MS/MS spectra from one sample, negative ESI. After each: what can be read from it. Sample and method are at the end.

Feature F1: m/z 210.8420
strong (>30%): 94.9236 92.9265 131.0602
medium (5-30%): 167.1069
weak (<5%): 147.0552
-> Likely inorganic or metal-containing ion. The spectrum may be mixed. RT 0.9 min. Collision energy 21.5.

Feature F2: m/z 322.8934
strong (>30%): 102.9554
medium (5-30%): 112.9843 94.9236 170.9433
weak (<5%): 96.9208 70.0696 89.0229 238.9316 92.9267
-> Likely inorganic or metal-containing ion. RT 0.9 min. Collision energy 21.5.

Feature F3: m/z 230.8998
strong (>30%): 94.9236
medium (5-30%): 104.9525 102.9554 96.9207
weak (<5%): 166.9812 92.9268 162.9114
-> Likely inorganic or metal-containing ion. RT 0.9 min. Collision energy 21.5.

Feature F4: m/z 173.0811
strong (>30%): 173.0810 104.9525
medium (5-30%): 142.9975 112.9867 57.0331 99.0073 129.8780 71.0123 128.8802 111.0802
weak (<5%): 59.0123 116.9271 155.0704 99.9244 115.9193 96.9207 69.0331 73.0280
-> Likely inorganic or metal-containing ion. This scan alone may not settle the call. The spectrum may be mixed. RT 0.9 min. Collision energy 21.5.

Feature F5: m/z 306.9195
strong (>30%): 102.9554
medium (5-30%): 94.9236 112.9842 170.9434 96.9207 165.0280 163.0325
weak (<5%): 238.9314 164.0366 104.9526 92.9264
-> Likely inorganic or metal-containing ion. RT 0.9 min. Collision energy 21.5.

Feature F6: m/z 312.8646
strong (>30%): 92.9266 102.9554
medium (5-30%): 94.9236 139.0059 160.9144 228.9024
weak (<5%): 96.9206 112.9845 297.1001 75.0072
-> Likely inorganic or metal-containing ion. RT 0.9 min. Collision energy 21.5.

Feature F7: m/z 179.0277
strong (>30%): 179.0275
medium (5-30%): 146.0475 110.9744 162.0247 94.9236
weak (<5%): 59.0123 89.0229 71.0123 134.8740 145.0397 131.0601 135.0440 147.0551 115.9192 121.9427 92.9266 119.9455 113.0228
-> Mass differences fit H2S to 145.0397. Formula: undetermined. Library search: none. RT 0.9 min. Collision energy 21.5.

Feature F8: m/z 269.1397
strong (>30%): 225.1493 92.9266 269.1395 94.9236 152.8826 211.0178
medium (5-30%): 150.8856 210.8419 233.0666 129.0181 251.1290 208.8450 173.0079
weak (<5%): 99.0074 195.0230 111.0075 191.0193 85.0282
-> Ion C14H21O5-, likely [M-H]- of C14H22O5; structure open. Much of the strong signal is not assigned to this ion. The spectrum may be mixed. RT 0.9 min. Collision energy 21.5.

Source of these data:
Organism or sample type: Solanum lycopersicum
Instrument: Thermo Q Exactive Plus Orbitrap
Run details: extract: isopropanol/chloroform/methanol lipid extraction; strain: Moneymaker; method: C30 reversed phase, negative mode; treatment: control (no waterlogging); material: roots; chromatography: Reversed phase; Thermo Accucore C30 (150 x 2.1mm,2.6um)
Study: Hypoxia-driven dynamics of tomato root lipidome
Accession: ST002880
